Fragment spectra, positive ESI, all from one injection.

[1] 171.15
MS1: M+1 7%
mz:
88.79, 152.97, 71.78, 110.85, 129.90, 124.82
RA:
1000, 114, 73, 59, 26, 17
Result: Tentative composition C9H19N2O+. This spectrum alone may not be enough to confirm it. tR 22.7 min. Energy setting: 35.

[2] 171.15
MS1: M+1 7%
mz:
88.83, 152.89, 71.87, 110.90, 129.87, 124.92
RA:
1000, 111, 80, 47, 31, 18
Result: Tentative composition C9H19N2O+. This spectrum alone may not be enough to confirm it. tR 22.8 min. Energy setting: 35.

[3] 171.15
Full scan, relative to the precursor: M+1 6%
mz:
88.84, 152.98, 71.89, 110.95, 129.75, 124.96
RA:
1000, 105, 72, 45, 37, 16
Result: Tentative composition C9H19N2O+. This spectrum alone may not be enough to confirm it. tR 22.8 min. Energy setting: 35.

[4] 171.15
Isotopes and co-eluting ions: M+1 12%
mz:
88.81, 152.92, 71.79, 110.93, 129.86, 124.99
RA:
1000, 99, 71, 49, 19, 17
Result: Tentative composition C9H19N2O+. This spectrum alone may not be enough to confirm it. tR 22.8 min. Energy setting: 35.

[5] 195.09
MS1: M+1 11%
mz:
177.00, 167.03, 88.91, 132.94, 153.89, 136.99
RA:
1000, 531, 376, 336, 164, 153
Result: Tentative composition C8H11N4O2+. This spectrum alone may not be enough to confirm it. tR 22.8 min. Energy setting: 35.

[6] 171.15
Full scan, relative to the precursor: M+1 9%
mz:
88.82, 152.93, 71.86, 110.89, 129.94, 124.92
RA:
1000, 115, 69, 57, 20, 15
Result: Tentative composition C9H19N2O+. This spectrum alone may not be enough to confirm it. tR 22.9 min. Energy setting: 35.

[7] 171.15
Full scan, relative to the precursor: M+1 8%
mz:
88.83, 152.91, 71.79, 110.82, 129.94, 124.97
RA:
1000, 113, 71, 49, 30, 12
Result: Tentative composition C9H19N2O+. This spectrum alone may not be enough to confirm it. tR 22.9 min. Energy setting: 35.

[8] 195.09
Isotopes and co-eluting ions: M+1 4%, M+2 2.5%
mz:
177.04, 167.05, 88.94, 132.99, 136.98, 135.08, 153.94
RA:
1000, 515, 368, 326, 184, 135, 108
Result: Tentative composition C8H11N4O2+. This spectrum alone may not be enough to confirm it. tR 22.9 min. Energy setting: 35.

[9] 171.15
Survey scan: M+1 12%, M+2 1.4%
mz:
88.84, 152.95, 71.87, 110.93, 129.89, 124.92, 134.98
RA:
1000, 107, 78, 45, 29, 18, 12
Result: Tentative composition C9H19N2O+. This spectrum alone may not be enough to confirm it. tR 23.2 min. Energy setting: 35.

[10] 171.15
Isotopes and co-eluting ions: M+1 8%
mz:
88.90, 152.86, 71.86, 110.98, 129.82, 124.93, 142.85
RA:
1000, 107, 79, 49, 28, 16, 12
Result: Tentative composition C9H19N2O+. This spectrum alone may not be enough to confirm it. tR 23.2 min. Energy setting: 35.

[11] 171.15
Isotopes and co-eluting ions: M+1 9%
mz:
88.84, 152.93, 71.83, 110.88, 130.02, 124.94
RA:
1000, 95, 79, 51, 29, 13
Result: Tentative composition C9H19N2O+. This spectrum alone may not be enough to confirm it. tR 23.3 min. Energy setting: 35.

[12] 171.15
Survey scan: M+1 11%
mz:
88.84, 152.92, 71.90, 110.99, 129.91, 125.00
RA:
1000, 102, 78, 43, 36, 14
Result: Tentative composition C9H19N2O+. This spectrum alone may not be enough to confirm it. tR 23.3 min. Energy setting: 35.

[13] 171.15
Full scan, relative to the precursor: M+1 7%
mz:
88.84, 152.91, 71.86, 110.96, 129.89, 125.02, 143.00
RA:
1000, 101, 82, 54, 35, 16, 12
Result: Tentative composition C9H19N2O+. This spectrum alone may not be enough to confirm it. tR 23.3 min. Energy setting: 35.

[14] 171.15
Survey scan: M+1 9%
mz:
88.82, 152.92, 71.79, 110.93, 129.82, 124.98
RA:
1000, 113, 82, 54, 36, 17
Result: Tentative composition C9H19N2O+. This spectrum alone may not be enough to confirm it. tR 23.4 min. Energy setting: 35.

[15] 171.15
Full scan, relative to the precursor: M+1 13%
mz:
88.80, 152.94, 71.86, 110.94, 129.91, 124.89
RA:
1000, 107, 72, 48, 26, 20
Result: Tentative composition C9H19N2O+. This spectrum alone may not be enough to confirm it. tR 23.4 min. Energy setting: 35.

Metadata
Study organism: Solanum lycopersicum
MS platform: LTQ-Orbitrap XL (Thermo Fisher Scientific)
This injection: tissue: fruit; isolate: KTP001; organism: Solanum lycopersicum; dev stage: stage 1 fruit
Title: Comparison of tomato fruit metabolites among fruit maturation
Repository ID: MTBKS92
